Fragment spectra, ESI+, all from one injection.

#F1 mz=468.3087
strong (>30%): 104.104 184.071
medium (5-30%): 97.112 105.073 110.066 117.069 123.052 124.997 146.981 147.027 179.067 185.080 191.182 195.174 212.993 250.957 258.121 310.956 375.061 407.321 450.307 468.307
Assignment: Tentative composition C22H47NO7P+. Much of the strong signal is not assigned to this ion. Eluted at 372 s.

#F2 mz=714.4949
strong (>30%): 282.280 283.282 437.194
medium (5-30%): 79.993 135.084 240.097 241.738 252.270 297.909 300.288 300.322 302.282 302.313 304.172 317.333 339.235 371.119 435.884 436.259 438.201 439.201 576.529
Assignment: Tentative composition C42H68NO8+. Much of the strong signal is not assigned to this ion. Eluted at 385 s.

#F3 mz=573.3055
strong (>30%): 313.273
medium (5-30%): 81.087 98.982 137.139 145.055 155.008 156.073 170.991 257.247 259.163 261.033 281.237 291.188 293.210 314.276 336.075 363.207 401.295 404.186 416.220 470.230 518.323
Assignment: Tentatively the lipid LPI 16:0 (C25H49O12P, [M+H]+). Confidence 0.59. Eluted at 395 s.
Fragment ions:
  313.273 C19H37O3+
  293.210 C18H29O3+
  257.247 C16H33O2+

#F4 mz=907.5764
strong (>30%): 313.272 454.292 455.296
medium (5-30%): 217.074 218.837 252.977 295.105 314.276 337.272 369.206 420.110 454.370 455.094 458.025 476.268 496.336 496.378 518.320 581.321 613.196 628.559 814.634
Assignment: Tentative composition C42H89N2O14P2+. A better scan would help confirm this. Confidence 0.81. Eluted at 400 s.
Fragment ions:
  581.321 C24H55O11P2+
  454.292 C21H45NO7P+
  337.272 C21H37O3+
  313.272 C19H37O3+
  252.977 C5H7N2O6P2+

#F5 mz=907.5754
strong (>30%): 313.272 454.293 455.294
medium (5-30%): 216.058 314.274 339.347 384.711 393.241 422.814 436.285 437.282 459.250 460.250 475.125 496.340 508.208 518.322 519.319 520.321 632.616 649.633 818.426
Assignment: Tentative composition C42H89N2O14P2+. Confidence 0.60. Eluted at 404 s.
Fragment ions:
  520.321 C22H51NO10P+
  508.208 C18H40NO11P2+
  436.285 C28H38NO3+
  313.272 C19H37O3+

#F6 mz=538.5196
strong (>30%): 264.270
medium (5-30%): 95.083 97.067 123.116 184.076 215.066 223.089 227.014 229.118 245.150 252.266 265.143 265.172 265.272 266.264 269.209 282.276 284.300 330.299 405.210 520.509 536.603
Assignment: Likely the lipid Cer 34:1;O2 (C34H67NO3, [M+H]+). Confidence 0.90. Eluted at 415 s.
Fragment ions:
  520.509 C34H66NO2+ (H2O lost)
  330.299 C19H40NO3+
  269.209 C16H29O3+
  264.270 C18H34N+
  123.116 C9H15+

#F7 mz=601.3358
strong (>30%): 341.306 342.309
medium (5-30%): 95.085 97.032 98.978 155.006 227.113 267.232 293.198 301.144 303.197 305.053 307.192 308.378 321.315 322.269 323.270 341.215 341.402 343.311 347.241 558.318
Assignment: Tentatively the lipid LPI 18:0 (C27H53O12P, [M+H]+). Confidence 0.65. Eluted at 422 s.
Fragment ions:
  347.241 C18H35O6+
  341.306 C21H41O3+
  341.215 C15H33O8+
  323.270 C17H40O3P+
  321.315 C22H41O+
  303.197 C19H27O3+
  301.144 C18H21O4+
  267.232 C17H31O2+
  227.113 C8H19O7+
  95.085 C7H11+

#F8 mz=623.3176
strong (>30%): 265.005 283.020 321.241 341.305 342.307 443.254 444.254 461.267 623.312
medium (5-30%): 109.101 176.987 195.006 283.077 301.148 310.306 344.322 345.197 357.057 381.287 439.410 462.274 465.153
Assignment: Tentative composition C27H53NaO12P+. Confidence 0.58. Eluted at 436 s.
Fragment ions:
  623.312 precursor
  461.267 C23H42O7P+
  443.254 C21H41NaO6P+
  341.305 C21H41O3+
  301.148 C11H25O9+
  109.101 C8H13+

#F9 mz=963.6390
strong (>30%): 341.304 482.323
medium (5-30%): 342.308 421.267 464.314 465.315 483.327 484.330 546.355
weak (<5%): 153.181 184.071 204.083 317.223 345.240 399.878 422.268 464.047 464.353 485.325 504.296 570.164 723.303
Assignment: The ion is C46H97N2O14P2+. A better scan would help confirm this. Confidence 0.92. Eluted at 440 s.
Fragment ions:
  482.323 C23H49NO7P+
  341.304 C21H41O3+

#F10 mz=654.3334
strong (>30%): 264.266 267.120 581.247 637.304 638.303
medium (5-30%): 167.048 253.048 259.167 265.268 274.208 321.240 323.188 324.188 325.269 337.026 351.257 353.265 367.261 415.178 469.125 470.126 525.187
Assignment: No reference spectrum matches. Formula: undetermined. Losses from the precursor: NH3 to 637.304. Eluted at 510 s.

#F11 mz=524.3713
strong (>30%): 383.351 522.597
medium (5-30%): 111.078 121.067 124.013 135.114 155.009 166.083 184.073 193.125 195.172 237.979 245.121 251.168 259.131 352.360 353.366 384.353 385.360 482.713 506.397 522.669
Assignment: The ion is C26H55NO7P+. Eluted at 513 s.

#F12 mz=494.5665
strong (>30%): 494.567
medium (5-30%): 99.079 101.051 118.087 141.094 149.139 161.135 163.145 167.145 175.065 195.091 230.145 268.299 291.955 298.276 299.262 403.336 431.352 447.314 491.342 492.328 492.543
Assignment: Tentative composition C34H72N+. A better scan would help confirm this. Eluted at 520 s.

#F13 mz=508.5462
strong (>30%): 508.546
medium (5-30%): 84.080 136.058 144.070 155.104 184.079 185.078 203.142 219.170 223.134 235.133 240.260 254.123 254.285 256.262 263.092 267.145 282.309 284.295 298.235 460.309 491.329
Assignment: Tentative composition C34H70NO+. A better scan would help confirm this. Eluted at 530 s.

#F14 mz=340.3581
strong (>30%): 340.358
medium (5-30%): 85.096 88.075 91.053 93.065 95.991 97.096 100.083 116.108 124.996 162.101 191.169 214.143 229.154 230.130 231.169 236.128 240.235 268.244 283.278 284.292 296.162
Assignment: Tentative composition C22H46NO+. A better scan would help confirm this. Eluted at 615 s.

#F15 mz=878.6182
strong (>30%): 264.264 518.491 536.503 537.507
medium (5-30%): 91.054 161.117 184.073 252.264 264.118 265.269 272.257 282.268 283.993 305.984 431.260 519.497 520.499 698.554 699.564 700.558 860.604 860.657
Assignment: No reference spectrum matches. Formula: undetermined. Losses from the precursor: H2O to 860.604, C6H12O6 to 698.554. Low-mass fragments fit 91.054 C7H7+. Eluted at 621 s.

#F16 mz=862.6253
strong (>30%): 184.072 264.267 520.509 521.510
medium (5-30%): 117.065 149.129 202.026 252.265 254.262 265.273 283.993 396.411 490.498 491.499 503.495 522.516 577.507 586.575 775.668 844.613 845.621 858.818
Assignment: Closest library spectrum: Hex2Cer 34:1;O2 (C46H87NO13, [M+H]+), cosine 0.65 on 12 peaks; too weak to name it. Formula: undetermined. Losses from the precursor: H2O to 844.613. Low-mass fragments fit 117.065 C4H9N2O2+. Eluted at 637 s.

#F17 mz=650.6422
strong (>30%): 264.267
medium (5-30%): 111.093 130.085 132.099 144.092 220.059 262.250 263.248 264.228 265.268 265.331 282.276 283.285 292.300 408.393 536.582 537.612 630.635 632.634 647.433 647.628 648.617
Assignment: Likely the lipid Cer 42:1;O2 (C42H83NO3, [M+H]+). Eluted at 640 s.

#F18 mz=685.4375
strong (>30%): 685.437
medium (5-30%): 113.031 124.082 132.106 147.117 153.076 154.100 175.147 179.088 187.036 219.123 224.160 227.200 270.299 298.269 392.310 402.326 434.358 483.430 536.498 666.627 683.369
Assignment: Tentative composition C42H63NaO4P+. Another ion of the same compound would help confirm this. Eluted at 647 s.

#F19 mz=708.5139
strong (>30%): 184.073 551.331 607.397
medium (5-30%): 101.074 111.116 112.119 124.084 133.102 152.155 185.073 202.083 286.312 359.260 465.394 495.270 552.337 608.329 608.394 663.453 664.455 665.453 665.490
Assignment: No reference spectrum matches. Formula: undetermined. Losses from the precursor: C2H7N to 663.453. Low-mass fragments fit 133.102 C10H13+, 111.116 C8H15+. Eluted at 649 s.

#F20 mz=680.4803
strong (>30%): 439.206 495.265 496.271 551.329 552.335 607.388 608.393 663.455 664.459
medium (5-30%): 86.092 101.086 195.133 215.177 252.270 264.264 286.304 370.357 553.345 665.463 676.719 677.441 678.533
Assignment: Tentative composition C42H67NO4P+. Class: Organic phosphoric acids and derivatives. Confidence 0.60. Eluted at 650 s.
Fragment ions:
  664.459 C42H65O4P+•
  663.455 C42H64O4P+ (NH3 lost)
  607.388 C38H56O4P+ (C4H11N lost)
  553.345 C34H50O4P+
  551.329 C34H48O4P+
  495.265 C30H40O4P+
  252.270 C17H34N+

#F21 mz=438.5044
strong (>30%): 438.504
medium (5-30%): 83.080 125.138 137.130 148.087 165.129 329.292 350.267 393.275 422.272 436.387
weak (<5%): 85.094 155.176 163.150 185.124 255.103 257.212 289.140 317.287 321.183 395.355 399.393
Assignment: Tentative composition C30H64N+. A better scan would help confirm this. Eluted at 652 s.

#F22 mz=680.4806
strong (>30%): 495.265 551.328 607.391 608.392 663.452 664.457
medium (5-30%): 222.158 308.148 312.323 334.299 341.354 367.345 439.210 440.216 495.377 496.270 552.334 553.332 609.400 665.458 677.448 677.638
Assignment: [M+NH4]+ of C42H63O4P, probably Tris(2,4-di-tert-butylphenyl)phosphate, CC(C)(C)c1ccc(OP(=O)(Oc2ccc(C(C)(C)C)cc2C(C)(C)C)Oc2ccc(C(C)(C)C)cc2C(C)(C)C)c(C(C)(C)C)c1. Class: Organic phosphoric acids and derivatives. Confidence 0.77. Eluted at 652 s.
Chance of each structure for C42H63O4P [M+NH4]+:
  Tris(2,4-di-tert-butylphenyl)phosphate, CC(C)(C)c1ccc(OP(=O)(Oc2ccc(C(C)(C)C)cc2C(C)(C)C)Oc2ccc(C(C)(C)C)cc2C(C)(C)C)c(C(C)(C)C)c1 (77%)
  none of these (23%)
Fragment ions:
  664.457 C42H65O4P+•
  663.452 C42H64O4P+ (NH3 lost)
  607.391 C38H56O4P+ (C4H11N lost)
  551.328 C34H48O4P+
  495.265 C30H40O4P+

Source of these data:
Organism listed for the study: Pseudomonas aeruginosa group
Mass spectrometer: maXis
Run details: health: cystic fibrosis; material: sputum culture in artificial CF medium; setting: pH 7.5
Data set: WinCF pH Experiments
Tags: cystic fibrosis
